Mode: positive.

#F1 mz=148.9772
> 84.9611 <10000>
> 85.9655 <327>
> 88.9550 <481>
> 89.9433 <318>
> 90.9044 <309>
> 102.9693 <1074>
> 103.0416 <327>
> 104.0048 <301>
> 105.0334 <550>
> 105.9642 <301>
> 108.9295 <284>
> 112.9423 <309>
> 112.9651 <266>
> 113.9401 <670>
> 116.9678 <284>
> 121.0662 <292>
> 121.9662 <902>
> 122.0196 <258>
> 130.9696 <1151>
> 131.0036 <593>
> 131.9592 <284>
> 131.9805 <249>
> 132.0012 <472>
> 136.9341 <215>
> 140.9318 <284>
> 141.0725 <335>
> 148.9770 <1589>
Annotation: Likely iron adduct ion: FeC2H7NO3+. Confidence 0.96. Eluted at 1.1 min.

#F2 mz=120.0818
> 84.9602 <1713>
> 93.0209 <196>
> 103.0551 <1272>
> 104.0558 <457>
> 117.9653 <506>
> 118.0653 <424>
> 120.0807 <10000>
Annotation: Ion formula C8H10N+; adduct and structure open. Eluted at 1.1 min.

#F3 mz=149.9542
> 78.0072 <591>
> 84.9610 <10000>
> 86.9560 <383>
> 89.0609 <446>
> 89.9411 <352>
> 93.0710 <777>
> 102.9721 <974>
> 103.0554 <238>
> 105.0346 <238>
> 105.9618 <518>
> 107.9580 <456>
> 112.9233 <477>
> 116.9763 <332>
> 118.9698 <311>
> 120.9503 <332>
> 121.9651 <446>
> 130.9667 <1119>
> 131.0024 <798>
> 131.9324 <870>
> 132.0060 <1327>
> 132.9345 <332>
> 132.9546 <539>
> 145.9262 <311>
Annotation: Reads as inorganic or metal-containing ion. Confidence 0.80. Eluted at 1.2 min.

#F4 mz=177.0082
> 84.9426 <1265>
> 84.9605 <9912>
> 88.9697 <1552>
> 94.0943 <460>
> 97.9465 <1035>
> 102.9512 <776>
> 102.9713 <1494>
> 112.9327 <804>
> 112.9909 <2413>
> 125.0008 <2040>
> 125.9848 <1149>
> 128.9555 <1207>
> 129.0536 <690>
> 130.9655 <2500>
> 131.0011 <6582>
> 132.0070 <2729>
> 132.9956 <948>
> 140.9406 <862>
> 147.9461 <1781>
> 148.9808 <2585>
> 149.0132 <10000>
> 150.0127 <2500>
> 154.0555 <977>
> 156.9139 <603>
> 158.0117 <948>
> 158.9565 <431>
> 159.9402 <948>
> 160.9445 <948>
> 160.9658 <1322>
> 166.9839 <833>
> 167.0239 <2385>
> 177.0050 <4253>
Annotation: Likely iron adduct ion: FeC4H11NO3+. Confidence 0.80. Eluted at 1.2 min.

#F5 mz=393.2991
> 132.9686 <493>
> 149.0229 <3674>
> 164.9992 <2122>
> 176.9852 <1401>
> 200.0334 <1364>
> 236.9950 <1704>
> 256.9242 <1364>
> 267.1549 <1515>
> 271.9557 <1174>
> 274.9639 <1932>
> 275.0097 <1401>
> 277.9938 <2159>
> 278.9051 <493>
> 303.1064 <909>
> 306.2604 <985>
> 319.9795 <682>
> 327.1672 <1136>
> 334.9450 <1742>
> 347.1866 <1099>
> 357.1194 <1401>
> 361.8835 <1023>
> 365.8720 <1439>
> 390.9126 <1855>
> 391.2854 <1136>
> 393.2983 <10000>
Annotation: Best ion formula, uncertain: C22H42NaO4+. This ion alone may not settle the call. Much of the strong signal is not assigned to this ion. Eluted at 1.0 min.

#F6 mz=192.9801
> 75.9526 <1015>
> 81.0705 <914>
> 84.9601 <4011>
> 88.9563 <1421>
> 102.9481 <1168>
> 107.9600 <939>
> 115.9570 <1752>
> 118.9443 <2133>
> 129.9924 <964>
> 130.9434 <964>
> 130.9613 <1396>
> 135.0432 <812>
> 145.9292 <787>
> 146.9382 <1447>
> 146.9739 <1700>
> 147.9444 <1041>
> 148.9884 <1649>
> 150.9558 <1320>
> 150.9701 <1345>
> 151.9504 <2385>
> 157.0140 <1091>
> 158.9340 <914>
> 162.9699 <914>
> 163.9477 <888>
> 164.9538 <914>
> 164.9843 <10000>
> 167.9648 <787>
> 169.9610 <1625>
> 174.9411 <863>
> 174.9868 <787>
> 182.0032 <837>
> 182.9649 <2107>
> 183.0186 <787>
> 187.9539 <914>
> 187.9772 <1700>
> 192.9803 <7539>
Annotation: Reads as inorganic or metal-containing ion. Confidence 0.65. Eluted at 1.1 min.

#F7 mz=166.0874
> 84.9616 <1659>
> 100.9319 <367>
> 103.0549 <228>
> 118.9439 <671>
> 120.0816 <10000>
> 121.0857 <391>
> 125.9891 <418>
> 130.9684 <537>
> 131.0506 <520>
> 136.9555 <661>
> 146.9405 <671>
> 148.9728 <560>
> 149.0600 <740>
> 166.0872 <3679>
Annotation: [M+H]+ of C9H11NO2; best candidate, uncertain: Phenylalanine, NC(Cc1ccccc1)C(=O)O. A better scan would help confirm this. Confidence 0.61. Eluted at 1.1 min.
Chance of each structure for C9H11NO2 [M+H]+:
Phenylalanine, NC(Cc1ccccc1)C(=O)O, p=0.61
none of these, p=0.39

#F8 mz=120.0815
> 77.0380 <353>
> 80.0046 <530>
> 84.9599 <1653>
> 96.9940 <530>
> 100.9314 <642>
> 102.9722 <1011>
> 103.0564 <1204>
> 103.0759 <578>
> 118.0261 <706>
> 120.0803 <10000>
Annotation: Ion formula C8H10N+; adduct and structure open. A better scan would help confirm this. Eluted at 1.1 min.

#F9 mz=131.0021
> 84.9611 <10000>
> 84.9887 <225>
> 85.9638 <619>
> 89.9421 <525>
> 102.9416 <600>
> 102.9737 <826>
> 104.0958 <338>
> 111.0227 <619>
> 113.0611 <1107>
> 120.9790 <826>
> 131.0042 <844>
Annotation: Reads as inorganic or metal-containing ion. A better scan would help confirm this. Confidence 0.78. Eluted at 1.2 min.

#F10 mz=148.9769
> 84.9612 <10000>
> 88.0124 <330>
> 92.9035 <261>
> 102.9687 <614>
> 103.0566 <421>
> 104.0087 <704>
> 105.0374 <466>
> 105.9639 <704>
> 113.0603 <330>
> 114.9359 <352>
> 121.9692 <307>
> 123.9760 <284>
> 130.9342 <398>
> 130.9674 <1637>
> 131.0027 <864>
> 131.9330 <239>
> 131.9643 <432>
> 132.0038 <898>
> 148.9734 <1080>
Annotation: Likely iron adduct ion: FeC2H7NO3+. Confidence 0.96. Eluted at 1.2 min.

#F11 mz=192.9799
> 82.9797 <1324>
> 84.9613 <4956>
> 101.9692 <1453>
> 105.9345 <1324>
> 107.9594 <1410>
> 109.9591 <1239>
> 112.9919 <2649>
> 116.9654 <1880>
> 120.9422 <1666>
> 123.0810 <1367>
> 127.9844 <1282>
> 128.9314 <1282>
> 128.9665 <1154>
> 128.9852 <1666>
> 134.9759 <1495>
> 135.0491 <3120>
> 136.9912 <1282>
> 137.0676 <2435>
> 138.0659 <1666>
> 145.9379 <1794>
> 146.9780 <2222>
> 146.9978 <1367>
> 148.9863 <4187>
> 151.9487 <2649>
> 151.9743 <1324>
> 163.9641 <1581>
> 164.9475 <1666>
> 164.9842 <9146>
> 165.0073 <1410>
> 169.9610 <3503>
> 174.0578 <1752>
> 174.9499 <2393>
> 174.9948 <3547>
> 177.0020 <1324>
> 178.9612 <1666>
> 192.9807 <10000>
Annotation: Reads as inorganic or metal-containing ion. Confidence 0.65. Eluted at 1.1 min.

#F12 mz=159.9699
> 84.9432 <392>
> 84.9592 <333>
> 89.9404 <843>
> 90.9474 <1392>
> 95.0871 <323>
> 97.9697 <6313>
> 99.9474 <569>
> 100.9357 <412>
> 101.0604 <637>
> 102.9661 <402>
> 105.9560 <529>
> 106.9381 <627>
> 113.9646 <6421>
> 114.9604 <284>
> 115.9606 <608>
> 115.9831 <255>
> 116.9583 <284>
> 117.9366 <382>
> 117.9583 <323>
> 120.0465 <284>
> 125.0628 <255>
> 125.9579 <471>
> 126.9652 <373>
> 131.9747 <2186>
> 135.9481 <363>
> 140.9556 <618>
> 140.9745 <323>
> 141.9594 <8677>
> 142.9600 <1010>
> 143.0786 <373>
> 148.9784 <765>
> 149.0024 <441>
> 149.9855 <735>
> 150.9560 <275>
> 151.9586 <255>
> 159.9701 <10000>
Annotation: Reads as inorganic or metal-containing ion. Confidence 0.80. Eluted at 1.0 min.

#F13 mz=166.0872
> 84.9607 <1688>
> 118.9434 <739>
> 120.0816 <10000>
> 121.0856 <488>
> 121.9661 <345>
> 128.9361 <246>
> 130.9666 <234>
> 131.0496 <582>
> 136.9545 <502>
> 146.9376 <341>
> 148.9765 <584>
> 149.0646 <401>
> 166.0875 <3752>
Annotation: [M+H]+ of C9H11NO2; best candidate, uncertain: Phenylalanine, NC(Cc1ccccc1)C(=O)O. A better scan would help confirm this. Confidence 0.64. Eluted at 1.1 min.
Chance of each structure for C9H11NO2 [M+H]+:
Phenylalanine, NC(Cc1ccccc1)C(=O)O, p=0.64
none of these, p=0.36

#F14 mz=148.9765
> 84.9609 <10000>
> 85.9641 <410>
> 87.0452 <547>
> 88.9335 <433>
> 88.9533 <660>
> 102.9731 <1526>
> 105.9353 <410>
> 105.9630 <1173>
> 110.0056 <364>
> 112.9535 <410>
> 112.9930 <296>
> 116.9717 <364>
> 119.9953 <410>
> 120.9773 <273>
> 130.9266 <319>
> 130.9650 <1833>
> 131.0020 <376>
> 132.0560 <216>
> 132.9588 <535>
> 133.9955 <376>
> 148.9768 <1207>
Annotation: Likely iron adduct ion: FeC2H7NO3+. Confidence 0.96. Eluted at 1.2 min.

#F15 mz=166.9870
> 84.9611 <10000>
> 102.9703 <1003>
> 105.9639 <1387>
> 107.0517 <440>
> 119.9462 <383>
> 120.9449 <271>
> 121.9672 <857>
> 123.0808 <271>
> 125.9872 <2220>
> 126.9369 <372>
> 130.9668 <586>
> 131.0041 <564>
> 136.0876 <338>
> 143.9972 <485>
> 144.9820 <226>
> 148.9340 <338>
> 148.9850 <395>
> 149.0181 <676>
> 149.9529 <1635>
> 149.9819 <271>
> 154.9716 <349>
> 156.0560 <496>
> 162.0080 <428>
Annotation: Reads as inorganic or metal-containing ion. Confidence 0.80. Eluted at 1.1 min.

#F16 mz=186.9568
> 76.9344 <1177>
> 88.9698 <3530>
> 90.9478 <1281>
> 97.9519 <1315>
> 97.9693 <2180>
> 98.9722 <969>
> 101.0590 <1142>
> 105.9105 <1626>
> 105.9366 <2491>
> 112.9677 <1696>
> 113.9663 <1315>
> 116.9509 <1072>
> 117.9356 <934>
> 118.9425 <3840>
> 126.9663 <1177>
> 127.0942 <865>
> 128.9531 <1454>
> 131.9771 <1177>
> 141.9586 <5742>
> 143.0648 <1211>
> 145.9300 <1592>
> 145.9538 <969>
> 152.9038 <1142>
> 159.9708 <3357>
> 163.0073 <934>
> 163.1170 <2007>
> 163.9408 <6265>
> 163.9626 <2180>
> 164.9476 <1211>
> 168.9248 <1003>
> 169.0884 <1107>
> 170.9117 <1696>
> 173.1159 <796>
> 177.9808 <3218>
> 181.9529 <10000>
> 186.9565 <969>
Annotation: Reads as inorganic or metal-containing ion. Confidence 0.65. Eluted at 1.2 min.

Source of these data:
Sample origin: Mus musculus
Mass spectrometer: maXis 4G
Preparation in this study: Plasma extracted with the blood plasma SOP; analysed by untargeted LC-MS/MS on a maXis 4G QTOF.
Group: germ-free mouse
Dataset: Nobel twin study blood plasma
Repository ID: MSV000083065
